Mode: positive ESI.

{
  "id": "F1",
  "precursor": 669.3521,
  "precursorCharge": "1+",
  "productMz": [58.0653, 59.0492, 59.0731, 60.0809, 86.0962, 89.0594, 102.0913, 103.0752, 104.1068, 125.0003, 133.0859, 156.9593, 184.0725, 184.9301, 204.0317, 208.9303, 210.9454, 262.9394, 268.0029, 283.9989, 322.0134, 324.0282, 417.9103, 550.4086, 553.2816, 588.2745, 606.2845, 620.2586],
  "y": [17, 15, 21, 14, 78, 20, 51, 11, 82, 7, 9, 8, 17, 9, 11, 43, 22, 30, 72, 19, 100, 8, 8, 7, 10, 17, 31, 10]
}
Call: Low-mass fragments fit 133.0859 C6H13O3+, 104.1068 C5H14NO+, 103.0752 C5H11O2+, 102.0913 C5H12NO+, 89.0594 C4H9O2+, 86.0962 C5H12N+, 60.0809 C3H10N+, 59.0492 C3H7O+, 58.0653 C3H8N+. Possible markers: 104.1068 (choline), 89.0594 (polyethylene glycol unit). No confident formula. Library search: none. It comes off at 8.3 min.

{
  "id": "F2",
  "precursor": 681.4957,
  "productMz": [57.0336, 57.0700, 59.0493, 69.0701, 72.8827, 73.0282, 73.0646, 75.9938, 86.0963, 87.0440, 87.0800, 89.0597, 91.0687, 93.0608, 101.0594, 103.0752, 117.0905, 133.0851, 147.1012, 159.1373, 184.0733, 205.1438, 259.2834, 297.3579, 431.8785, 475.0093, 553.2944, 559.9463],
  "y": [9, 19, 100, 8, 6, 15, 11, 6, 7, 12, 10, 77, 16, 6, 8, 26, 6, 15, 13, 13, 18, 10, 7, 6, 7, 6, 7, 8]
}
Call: Low-mass fragments fit 147.1012 C7H15O3+, 117.0905 C6H13O2+, 103.0752 C5H11O2+, 101.0594 C5H9O2+, 89.0597 C4H9O2+, 87.0800 C5H11O+, 87.0440 C4H7O2+, 86.0963 C5H12N+, 73.0646 C4H9O+, 73.0282 C3H5O2+, 69.0701 C5H9+, 59.0493 C3H7O+, 57.0700 C4H9+, 57.0336 C3H5O+. Possible markers: 89.0597 (polyethylene glycol unit). No confident formula. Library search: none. It comes off at 8.4 min.

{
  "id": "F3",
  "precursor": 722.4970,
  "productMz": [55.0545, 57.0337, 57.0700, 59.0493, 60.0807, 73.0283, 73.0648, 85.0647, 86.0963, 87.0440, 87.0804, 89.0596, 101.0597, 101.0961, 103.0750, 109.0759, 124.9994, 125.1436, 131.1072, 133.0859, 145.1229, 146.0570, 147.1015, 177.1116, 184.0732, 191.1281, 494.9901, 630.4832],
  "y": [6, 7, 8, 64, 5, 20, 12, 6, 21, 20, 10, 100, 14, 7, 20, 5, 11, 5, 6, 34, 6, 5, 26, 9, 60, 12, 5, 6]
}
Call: Probably PC 29:1;O2, C37H72NO10P, as [M+H]+. A better scan would help confirm this. Estimated probability 0.88. It comes off at 8.6 min.
Fragment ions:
  55.0545 C4H7+
  57.0337 C3H5O+
  57.0700 C4H9+
  59.0493 C3H7O+
  60.0807 C3H10N+
  73.0283 C3H5O2+
  73.0648 C4H9O+
  85.0647 C5H9O+
  86.0963 C5H12N+
  87.0440 C4H7O2+
  87.0804 C5H11O+
  101.0597 C5H9O2+
  101.0961 C6H13O+
  103.0750 C5H11O2+
  124.9994 C2H6O4P+
  131.1072 C7H15O2+
  145.1229 C8H17O2+
  147.1015 C7H15O3+
  184.0732 C5H15NO4P+
  191.1281 C9H19O4+
  630.4832 C35H69NO6P+ (loss of C2H4O4)

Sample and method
Organism: Mus musculus
Acquired on: Q Exactive
Sample metadata: extract: 70% methanol; genotype: wild type; material: blood serum
Data set: BAAT knockout mouse metabolome
Accession: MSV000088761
